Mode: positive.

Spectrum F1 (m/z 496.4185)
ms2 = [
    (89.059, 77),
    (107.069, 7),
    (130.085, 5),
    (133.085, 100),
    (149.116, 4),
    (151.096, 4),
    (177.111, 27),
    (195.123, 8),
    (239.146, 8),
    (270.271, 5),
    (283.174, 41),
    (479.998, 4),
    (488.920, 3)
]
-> Ion C26H58NO7+, likely [M+NH4]+ of C26H54O7; structure open. Class: Organooxygen compounds. Observed at 637 s.
Candidates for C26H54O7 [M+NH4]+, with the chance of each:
- 3,6,9,12,15,18-Hexaoxadotriacontan-1-ol, CCCCCCCCCCCCCCOCCOCCOCCOCCOCCOCCO (0.30)
- CCCCCCCCCCCCC(C)OCCOCCOCCOCCOCCOCCO (in silico) (0.07)
- none of these (0.63)
Peak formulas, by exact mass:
- 283.174 C12H27O7+
- 151.096 C6H15O4+
- 107.069 C4H11O3+

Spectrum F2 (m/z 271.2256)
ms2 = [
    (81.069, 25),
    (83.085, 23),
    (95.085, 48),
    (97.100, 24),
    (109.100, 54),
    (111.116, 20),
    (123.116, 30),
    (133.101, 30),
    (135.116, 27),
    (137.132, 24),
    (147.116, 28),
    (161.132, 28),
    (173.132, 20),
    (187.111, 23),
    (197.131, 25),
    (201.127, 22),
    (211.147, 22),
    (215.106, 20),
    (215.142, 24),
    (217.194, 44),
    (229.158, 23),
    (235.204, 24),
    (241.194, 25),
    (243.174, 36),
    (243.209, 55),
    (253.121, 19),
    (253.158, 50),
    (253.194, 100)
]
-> Ion formula probably C16H31O3+. Observed at 581 s.

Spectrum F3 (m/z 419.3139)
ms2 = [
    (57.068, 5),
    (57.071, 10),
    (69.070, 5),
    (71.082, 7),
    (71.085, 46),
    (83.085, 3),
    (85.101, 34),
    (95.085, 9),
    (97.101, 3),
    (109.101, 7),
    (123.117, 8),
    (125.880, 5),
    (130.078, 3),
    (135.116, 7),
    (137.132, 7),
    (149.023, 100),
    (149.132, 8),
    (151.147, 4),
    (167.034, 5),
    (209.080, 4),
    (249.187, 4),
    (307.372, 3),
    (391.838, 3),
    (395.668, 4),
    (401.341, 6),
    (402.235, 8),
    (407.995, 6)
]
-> Likely Diisononyl phthalate, CC(C)CCCCCCOC(=O)c1ccccc1C(=O)OCCCCCCC(C)C or a close isomer (C26H42O4, [M+H]+). Class: Benzene and substituted derivatives. Observed at 689 s.
Candidates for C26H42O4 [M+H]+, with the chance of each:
- Diisononyl phthalate, CC(C)CCCCCCOC(=O)c1ccccc1C(=O)OCCCCCCC(C)C (0.46)
- Maxacalcitol, C=C1C(=CC=C2CCCC3(C)C2CCC3C(C)OCCC(C)(C)O)CC(O)CC1O (0.08)
- Bis(3,5,5-trimethylhexyl) phthalate, CC(CCOC(=O)c1ccccc1C(=O)OCCC(C)CC(C)(C)C)CC(C)(C)C (0.06)
- Dinonyl phthalate, CCCCCCCCCOC(=O)c1ccccc1C(=O)OCCCCCCCCC (0.06)
- 2-(16-methylheptadecoxycarbonyl)benzoic acid, CC(C)CCCCCCCCCCCCCCCOC(=O)c1ccccc1C(=O)O (0.04)
- none of these (0.30)
Peak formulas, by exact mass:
- 167.034 C8H7O4+
- 149.132 C11H17+
- 149.023 C8H5O3+
- 137.132 C10H17+
- 135.116 C10H15+
- 123.117 C9H15+
- 109.101 C8H13+
- 95.085 C7H11+
- 85.101 C6H13+
- 71.085 C5H11+
- 69.070 C5H9+
- 57.071 C4H9+

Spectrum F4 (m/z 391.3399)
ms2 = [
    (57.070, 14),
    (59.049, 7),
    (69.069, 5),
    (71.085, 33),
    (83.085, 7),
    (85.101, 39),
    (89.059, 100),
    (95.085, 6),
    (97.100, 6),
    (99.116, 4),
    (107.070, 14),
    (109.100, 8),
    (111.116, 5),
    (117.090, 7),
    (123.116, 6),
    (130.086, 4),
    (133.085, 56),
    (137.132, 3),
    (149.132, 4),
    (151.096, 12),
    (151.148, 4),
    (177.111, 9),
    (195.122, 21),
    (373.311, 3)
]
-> Tentatively 2-[2-[2-(2-tetradecoxyethoxy)ethoxy]ethoxy]ethanol, CCCCCCCCCCCCCCOCCOCCOCCOCCO or a related isomer (C22H46O5, [M+H]+). Class: Organooxygen compounds. Observed at 642 s.
Candidates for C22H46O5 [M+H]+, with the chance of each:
- 2-[2-[2-(2-tetradecoxyethoxy)ethoxy]ethoxy]ethanol, CCCCCCCCCCCCCCOCCOCCOCCOCCO (0.62)
- none of these (0.38)
Peak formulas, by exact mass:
- 195.122 C8H19O5+
- 151.148 C11H19+
- 151.096 C6H15O4+
- 123.116 C9H15+
- 117.090 C6H13O2+
- 111.116 C8H15+
- 109.100 C8H13+
- 107.070 C4H11O3+
- 99.116 C7H15+
- 97.100 C7H13+
- 95.085 C7H11+
- 85.101 C6H13+
- 83.085 C6H11+
- 71.085 C5H11+
- 69.069 C5H9+
- 59.049 C3H7O+
- 57.070 C4H9+

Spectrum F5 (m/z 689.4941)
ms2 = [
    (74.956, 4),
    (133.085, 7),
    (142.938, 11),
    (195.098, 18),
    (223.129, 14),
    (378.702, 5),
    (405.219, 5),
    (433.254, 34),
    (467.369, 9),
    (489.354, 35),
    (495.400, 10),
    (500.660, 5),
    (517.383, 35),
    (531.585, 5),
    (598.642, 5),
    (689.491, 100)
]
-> Ion formula probably C39H70NaO8+. Observed at 725 s.
Peak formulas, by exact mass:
- 689.491 C39H70NaO8+ (precursor)
- 517.383 C30H54NaO5+
- 495.400 C28H56NaO5+
- 433.254 C23H38NaO6+
- 223.129 C11H20NaO3+
- 195.098 C9H16NaO3+

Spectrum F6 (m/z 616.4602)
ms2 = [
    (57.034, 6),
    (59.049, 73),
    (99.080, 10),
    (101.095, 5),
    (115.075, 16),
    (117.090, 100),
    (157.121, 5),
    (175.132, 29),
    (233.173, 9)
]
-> Likely PPG (10), CC(O)COC(C)COC(C)COC(C)COC(C)COC(C)COC(C)COC(C)COC(C)COC(C)CO (C30H62O11, [M+NH4]+). Class: Organooxygen compounds. Observed at 502 s.
Candidates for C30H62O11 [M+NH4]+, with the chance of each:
- PPG (10), CC(O)COC(C)COC(C)COC(C)COC(C)COC(C)COC(C)COC(C)COC(C)COC(C)CO (0.81)
- CC(O)COC(C)COC(C)COC(C)COC(C)COCC(C)OCC(C)OCC(C)OCC(C)OCC(C)O (0.06)
- none of these (0.13)
Peak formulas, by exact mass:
- 233.173 C12H25O4+
- 175.132 C9H19O3+
- 157.121 C9H17O2+
- 117.090 C6H13O2+
- 115.075 C6H11O2+
- 101.095 C6H13O+
- 99.080 C6H11O+
- 59.049 C3H7O+
- 57.034 C3H5O+

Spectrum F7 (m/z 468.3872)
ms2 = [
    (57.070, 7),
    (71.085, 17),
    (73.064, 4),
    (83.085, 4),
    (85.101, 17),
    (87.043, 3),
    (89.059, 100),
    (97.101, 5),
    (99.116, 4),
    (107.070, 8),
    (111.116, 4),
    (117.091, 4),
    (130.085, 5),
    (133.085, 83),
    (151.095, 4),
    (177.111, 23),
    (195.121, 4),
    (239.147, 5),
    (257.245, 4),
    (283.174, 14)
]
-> Ion C24H54NO7+, likely [M+NH4]+ of C24H50O7; structure open. Class: Organooxygen compounds. Observed at 652 s.
Candidates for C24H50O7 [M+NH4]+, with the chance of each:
- Hexaethylene glycol monododecyl ether, CCCCCCCCCCCCOCCOCCOCCOCCOCCOCCO (0.38)
- CCCCCCCCCCC(C)OCCOCCOCCOCCOCCOCCO (in silico) (0.05)
- none of these (0.57)
Peak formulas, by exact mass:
- 283.174 C12H27O7+
- 257.245 C16H33O2+
- 239.147 C10H23O6+
- 195.121 C8H19O5+
- 151.095 C6H15O4+
- 117.091 C6H13O2+
- 107.070 C4H11O3+
- 97.101 C7H13+
- 85.101 C6H13+
- 73.064 C4H9O+
- 71.085 C5H11+
- 57.070 C4H9+

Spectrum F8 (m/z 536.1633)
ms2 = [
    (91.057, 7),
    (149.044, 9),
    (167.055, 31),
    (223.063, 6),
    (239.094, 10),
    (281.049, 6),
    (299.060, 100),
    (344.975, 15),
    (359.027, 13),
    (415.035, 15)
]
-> Reads as siloxane background ion. Observed at 759 s.

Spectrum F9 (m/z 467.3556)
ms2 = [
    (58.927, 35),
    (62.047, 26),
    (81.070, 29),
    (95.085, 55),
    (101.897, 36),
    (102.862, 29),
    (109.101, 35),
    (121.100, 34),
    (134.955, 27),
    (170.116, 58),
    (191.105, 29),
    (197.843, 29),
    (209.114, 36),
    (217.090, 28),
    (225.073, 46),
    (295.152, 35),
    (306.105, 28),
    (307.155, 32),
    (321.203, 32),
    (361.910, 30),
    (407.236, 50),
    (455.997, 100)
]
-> Ion formula probably C24H51O8+. A better scan would help confirm this. Observed at 538 s.

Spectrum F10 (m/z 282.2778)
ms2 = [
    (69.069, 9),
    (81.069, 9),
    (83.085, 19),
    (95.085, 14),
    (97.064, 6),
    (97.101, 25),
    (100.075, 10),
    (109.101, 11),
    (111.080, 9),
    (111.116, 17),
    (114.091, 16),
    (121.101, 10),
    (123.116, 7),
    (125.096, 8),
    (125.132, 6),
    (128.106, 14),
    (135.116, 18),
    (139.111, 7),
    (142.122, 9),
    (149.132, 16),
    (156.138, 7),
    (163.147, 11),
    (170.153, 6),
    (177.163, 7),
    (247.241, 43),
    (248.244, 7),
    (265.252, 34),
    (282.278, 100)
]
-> Tentatively the lipid FA 18:1 amide (C18H35NO, [M+H]+). Observed at 633 s.
Peak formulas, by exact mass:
- 282.278 C18H36NO+ (precursor)
- 265.252 C18H33O+ loss of NH3
- 247.241 C18H31+ loss of H2O + NH3
- 170.153 C10H20NO+
- 156.138 C9H18NO+
- 149.132 C11H17+
- 142.122 C8H16NO+
- 139.111 C9H15O+
- 135.116 C10H15+
- 128.106 C7H14NO+
- 125.132 C9H17+
- 125.096 C8H13O+
- 123.116 C9H15+
- 121.101 C9H13+
- 114.091 C6H12NO+
- 111.116 C8H15+
- 111.080 C7H11O+
- 109.101 C8H13+
- 100.075 C5H10NO+
- 97.101 C7H13+
- 97.064 C6H9O+
- 95.085 C7H11+
- 83.085 C6H11+
- 81.069 C6H9+
- 69.069 C5H9+

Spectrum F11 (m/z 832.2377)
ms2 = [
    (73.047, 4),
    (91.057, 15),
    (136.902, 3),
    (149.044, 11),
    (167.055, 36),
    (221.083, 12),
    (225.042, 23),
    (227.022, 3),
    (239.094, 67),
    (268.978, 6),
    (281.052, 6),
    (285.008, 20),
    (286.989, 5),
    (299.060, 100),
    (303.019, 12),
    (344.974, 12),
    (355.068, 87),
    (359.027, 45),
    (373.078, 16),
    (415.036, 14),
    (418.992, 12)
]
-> Reads as siloxane background ion. Observed at 803 s.

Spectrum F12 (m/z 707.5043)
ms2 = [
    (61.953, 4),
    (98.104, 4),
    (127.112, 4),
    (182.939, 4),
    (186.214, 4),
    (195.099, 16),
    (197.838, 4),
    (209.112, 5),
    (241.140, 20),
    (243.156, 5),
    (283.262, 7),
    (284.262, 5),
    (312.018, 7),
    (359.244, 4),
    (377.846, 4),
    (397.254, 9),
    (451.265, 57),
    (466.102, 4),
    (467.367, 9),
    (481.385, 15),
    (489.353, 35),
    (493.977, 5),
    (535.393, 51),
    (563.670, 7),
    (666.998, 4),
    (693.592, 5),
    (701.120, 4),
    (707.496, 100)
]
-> Tentative formulas, best first: C39H72NaO9+ 0.23. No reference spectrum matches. Observed at 739 s.

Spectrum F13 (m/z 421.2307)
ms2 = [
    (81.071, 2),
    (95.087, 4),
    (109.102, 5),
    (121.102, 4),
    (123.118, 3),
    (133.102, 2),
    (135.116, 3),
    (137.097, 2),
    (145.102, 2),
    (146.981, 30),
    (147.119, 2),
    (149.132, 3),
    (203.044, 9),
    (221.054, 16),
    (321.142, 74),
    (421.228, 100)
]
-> Tentative formulas, best first: C18H39NaO7P+ 0.58. Top candidate: [M+Na]+ of C18H39O7P. Under C18H39NaO7P+: assigned ions: 321.142 C12H27NaO6P+, 221.054 C6H15NaO5P+, 203.044 C6H13NaO4P+, 149.132 C11H17+, 146.981 C2H5NaO4P+, 135.116 C10H15+. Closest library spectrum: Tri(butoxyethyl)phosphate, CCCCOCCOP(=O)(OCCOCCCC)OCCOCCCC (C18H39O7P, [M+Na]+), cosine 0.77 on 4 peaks; too weak to name it. Observed at 576 s.

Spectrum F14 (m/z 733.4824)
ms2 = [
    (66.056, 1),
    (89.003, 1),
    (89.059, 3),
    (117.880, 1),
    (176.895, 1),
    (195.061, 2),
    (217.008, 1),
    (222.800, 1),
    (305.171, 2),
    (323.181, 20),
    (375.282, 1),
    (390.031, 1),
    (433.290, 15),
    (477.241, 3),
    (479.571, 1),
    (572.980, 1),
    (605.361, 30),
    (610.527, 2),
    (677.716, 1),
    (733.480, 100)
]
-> Ion C40H70NaO10+, likely [M+Na]+ of C40H70O10; structure open. Observed at 671 s.
Peak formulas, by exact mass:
- 733.480 C40H70NaO10+ (precursor)
- 605.361 C32H54NaO9+
- 433.290 C24H42NaO5+
- 323.181 C16H28NaO5+
- 305.171 C16H26NaO4+
- 195.061 C8H12NaO4+

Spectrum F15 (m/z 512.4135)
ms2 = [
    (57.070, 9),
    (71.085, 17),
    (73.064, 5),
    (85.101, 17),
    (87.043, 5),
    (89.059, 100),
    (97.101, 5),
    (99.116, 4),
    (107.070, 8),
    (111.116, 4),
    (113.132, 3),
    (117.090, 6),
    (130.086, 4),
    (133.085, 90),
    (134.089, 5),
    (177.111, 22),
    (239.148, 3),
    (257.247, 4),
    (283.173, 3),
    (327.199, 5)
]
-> Tentatively Dodecylheptaglycol, CCCCCCCCCCCCOCCOCCOCCOCCOCCOCCOCCO or a related isomer (C26H54O8, [M+NH4]+). Class: Organooxygen compounds. Observed at 656 s.
Candidates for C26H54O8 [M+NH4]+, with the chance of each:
- Dodecylheptaglycol, CCCCCCCCCCCCOCCOCCOCCOCCOCCOCCOCCO (0.69)
- none of these (0.31)
Peak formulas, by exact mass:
- 327.199 C14H31O8+
- 177.111 C8H17O4+
- 133.085 C6H13O3+
- 117.090 C6H13O2+
- 107.070 C4H11O3+
- 97.101 C7H13+
- 89.059 C4H9O2+
- 87.043 C4H7O2+
- 85.101 C6H13+
- 73.064 C4H9O+
- 71.085 C5H11+
- 57.070 C4H9+

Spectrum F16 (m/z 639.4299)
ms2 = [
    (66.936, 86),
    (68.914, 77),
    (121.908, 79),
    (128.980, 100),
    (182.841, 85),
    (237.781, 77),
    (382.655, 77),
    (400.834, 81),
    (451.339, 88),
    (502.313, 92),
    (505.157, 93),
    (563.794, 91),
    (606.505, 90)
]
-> Ion formula C33H59N4O8+; adduct and structure open. A better scan would help confirm this. Observed at 617 s.

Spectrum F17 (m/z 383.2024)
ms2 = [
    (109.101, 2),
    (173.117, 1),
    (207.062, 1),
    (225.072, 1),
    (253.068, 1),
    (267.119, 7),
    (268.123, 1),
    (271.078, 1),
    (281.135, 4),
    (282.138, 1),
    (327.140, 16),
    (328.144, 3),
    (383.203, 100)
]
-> Likely Tributyl citrate, CCCCOC(=O)CC(O)(CC(=O)OCCCC)C(=O)OCCCC (C18H32O7, [M+Na]+). Class: Carboxylic acids and derivatives. Observed at 581 s.
Candidates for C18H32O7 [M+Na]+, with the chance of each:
- Tributyl citrate, CCCCOC(=O)CC(O)(CC(=O)OCCCC)C(=O)OCCCC (0.86)
- tris(2-methylpropyl) 2-hydroxypropane-1,2,3-tricarboxylate, CC(C)COC(=O)CC(O)(CC(=O)OCC(C)C)C(=O)OCC(C)C (0.06)
- none of these (0.08)
Peak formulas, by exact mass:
- 383.203 C18H32NaO7+ (precursor)
- 327.140 C14H24NaO7+ loss of C4H8
- 281.135 C13H22NaO5+
- 267.119 C12H20NaO5+
- 253.068 C10H14NaO6+
- 207.062 C9H12NaO4+
- 173.117 C9H17O3+
- 109.101 C8H13+

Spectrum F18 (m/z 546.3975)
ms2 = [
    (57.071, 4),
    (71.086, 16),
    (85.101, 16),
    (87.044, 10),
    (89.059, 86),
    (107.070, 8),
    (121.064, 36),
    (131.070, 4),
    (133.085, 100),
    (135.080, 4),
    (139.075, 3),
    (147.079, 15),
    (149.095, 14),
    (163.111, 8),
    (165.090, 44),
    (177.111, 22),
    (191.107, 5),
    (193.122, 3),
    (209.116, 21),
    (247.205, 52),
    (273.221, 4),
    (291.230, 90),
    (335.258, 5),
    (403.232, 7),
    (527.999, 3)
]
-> Tentatively CCCCCCCCCc1ccc(OCCOCCOCCOCCOCCOCCOCCO)cc1 or a related isomer (C29H52O8, [M+NH4]+). Class: Benzene and substituted derivatives. Observed at 595 s.
Candidates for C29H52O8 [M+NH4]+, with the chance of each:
- CCCCCCCCCc1ccc(OCCOCCOCCOCCOCCOCCOCCO)cc1 (0.22)
- CCCCCCC(C)(C)c1ccc(OCCOCCOCCOCCOCCOCCOCCO)cc1 (0.18)
- none of these (0.60)
Peak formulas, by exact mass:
- 403.232 C20H35O8+
- 291.230 C19H31O2+
- 247.205 C17H27O+
- 209.116 C12H17O3+
- 191.107 C12H15O2+
- 165.090 C10H13O2+
- 163.111 C11H15O+
- 149.095 C10H13O+
- 147.079 C10H11O+
- 135.080 C9H11O+
- 121.064 C8H9O+
- 107.070 C4H11O3+
- 87.044 C4H7O2+
- 85.101 C6H13+
- 71.086 C5H11+
- 57.071 C4H9+

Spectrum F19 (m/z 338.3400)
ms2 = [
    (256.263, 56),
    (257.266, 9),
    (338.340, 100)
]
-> Likely N-cyclohexylhexadecanamide, CCCCCCCCCCCCCCCC(=O)NC1CCCCC1 or a close isomer (C22H43NO, [M+H]+). Class: Fatty Acyls. Observed at 680 s.
Candidates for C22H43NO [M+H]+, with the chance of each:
- N-cyclohexylhexadecanamide, CCCCCCCCCCCCCCCC(=O)NC1CCCCC1 (0.75)
- none of these (0.25)
Peak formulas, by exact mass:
- 338.340 C22H44NO+ (precursor)
- 256.263 C16H34NO+ loss of C6H10

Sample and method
Source given for the study: environmental samples
Instrument: LTQ Orbitrap Elite
Material: sea spray aerosol on filter
Data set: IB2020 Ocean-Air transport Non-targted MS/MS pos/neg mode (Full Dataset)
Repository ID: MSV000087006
